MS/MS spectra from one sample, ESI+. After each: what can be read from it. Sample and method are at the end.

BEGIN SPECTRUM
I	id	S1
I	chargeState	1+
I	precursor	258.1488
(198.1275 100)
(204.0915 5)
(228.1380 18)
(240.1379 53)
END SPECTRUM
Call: Unassigned. Observed at 994 s.

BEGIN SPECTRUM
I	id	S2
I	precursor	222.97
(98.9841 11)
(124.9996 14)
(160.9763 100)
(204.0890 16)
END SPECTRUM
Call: Probably not a sample metabolite as such: calcium adduct ion, CaC8H6NO2Cl+. Confidence 0.63. Observed at 1010 s.

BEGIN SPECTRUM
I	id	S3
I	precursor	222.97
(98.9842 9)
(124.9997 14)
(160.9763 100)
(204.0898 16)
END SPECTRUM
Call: Probably not a sample metabolite as such: calcium adduct ion, CaC8H6NO2Cl+. Confidence 0.63. Observed at 1018 s.

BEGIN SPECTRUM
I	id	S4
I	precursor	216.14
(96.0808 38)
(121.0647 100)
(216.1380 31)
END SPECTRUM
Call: Fragments with one fitting formula: 121.0647 C8H9O+, 96.0808 C6H10N+. Observed at 1023 s.

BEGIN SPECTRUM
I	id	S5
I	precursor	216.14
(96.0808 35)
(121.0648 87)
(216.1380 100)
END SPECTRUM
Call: Fragments with one fitting formula: 121.0648 C8H9O+, 96.0808 C6H10N+. Observed at 1028 s.

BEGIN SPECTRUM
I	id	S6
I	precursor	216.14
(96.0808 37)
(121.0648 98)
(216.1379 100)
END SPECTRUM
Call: Fragments with one fitting formula: 121.0648 C8H9O+, 96.0808 C6H10N+. Observed at 1030 s.

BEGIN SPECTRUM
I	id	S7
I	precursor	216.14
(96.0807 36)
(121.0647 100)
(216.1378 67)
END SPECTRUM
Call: Fragments with one fitting formula: 121.0647 C8H9O+, 96.0807 C6H10N+. Observed at 1035 s.

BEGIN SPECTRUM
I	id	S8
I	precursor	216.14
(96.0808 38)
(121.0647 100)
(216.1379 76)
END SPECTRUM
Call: Fragments with one fitting formula: 121.0647 C8H9O+, 96.0808 C6H10N+. Observed at 1037 s.

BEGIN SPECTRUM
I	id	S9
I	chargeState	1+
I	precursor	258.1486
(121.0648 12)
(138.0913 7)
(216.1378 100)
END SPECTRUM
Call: Fragments with one fitting formula: 138.0913 C8H12NO+, 121.0648 C8H9O+. Observed at 1038 s.

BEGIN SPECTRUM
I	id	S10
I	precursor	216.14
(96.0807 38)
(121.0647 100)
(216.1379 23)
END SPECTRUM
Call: Fragments with one fitting formula: 121.0647 C8H9O+, 96.0807 C6H10N+. Observed at 1039 s.

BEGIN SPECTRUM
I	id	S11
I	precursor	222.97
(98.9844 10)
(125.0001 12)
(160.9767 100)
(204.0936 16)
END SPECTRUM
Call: Probably not a sample metabolite as such: calcium adduct ion, CaC8H6NO2Cl+. Confidence 0.63. Observed at 1045 s.

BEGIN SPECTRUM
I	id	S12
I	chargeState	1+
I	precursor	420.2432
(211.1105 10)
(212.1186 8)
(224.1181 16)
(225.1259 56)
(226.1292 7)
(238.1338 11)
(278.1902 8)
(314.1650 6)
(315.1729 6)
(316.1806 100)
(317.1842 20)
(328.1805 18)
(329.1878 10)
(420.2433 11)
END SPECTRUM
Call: Unassigned. Observed at 1057 s.

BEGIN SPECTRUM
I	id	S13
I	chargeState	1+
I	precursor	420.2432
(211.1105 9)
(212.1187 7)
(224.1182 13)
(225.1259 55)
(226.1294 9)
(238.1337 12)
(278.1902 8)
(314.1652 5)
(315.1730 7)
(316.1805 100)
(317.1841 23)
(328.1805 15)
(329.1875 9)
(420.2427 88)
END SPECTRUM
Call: Not annotated. Observed at 1059 s.

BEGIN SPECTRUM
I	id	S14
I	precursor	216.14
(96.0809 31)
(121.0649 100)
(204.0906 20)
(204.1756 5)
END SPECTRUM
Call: Fragments with one fitting formula: 121.0649 C8H9O+, 96.0809 C6H10N+. Observed at 1070 s.

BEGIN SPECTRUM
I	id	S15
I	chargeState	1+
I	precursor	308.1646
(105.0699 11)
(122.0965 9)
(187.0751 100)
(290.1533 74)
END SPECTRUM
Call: Fragments with one fitting formula: 122.0965 C8H12N+, 105.0699 C8H9+. Observed at 1092 s.

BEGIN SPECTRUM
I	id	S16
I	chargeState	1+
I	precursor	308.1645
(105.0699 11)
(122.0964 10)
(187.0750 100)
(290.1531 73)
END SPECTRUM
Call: Fragments with one fitting formula: 122.0964 C8H12N+, 105.0699 C8H9+. Observed at 1098 s.

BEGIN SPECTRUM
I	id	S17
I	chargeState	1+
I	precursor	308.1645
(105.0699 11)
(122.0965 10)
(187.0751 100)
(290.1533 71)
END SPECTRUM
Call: Fragments with one fitting formula: 122.0965 C8H12N+, 105.0699 C8H9+. Observed at 1103 s.

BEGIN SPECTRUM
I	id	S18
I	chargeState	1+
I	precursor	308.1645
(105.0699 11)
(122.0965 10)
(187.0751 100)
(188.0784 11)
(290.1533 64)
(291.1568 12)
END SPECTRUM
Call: Fragments with one fitting formula: 122.0965 C8H12N+, 105.0699 C8H9+. Observed at 1105 s.

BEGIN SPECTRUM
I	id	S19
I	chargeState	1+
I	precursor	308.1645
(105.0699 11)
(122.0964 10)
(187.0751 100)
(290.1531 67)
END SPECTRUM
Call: Fragments with one fitting formula: 122.0964 C8H12N+, 105.0699 C8H9+. Observed at 1109 s.

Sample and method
Study organism: Bacteria
MS platform: LTQ Orbitrap
Study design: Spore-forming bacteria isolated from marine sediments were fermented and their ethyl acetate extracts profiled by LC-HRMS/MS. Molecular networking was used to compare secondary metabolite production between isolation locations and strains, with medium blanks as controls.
Medium: ISP-2 broth with sea salt
Method: LTQ Orbitrap positive mode
Strain: isolate KP121
Material: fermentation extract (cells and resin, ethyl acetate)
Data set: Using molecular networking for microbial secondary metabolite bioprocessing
